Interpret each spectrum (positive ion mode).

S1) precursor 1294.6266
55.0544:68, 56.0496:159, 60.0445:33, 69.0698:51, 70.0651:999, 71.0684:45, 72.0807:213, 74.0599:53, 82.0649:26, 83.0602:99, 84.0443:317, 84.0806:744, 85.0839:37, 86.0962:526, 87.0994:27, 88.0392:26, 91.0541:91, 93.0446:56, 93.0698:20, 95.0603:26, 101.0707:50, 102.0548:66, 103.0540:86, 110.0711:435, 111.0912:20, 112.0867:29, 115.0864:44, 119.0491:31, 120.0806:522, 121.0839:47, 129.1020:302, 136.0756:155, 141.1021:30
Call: Fragments with one fitting formula: 120.0806 C8H10N+, 110.0711 C5H8N3+, 86.0962 C5H12N+, 84.0806 C5H10N+, 70.0651 C4H8N+. RT 287 s.

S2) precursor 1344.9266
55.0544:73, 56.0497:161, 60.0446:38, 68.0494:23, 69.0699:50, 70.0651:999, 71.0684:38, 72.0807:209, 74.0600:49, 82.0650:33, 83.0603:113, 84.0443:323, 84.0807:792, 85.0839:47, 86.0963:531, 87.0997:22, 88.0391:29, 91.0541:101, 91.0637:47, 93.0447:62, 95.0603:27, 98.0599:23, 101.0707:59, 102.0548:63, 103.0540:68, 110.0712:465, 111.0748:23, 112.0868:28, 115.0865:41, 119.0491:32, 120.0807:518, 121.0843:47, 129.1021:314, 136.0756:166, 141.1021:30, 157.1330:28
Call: Fragments with one fitting formula: 120.0807 C8H10N+, 110.0712 C5H8N3+, 86.0963 C5H12N+, 84.0807 C5H10N+, 70.0651 C4H8N+. RT 287 s.

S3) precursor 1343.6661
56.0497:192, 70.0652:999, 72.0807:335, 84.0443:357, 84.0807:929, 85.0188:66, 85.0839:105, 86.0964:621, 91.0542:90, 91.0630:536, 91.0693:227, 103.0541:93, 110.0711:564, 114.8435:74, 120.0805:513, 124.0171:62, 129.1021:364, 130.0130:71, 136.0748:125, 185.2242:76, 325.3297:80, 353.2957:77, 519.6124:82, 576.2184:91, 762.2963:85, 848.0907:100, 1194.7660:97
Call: Fragments with one fitting formula: 120.0805 C8H10N+, 110.0711 C5H8N3+, 86.0964 C5H12N+, 84.0807 C5H10N+, 70.0652 C4H8N+. RT 287 s.

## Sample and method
Species: Mus musculus
Acquired on: Q Exactive
Genotype: wild type
Extract: 70% methanol
Material: blood serum
Data set: BAAT knockout mouse metabolome
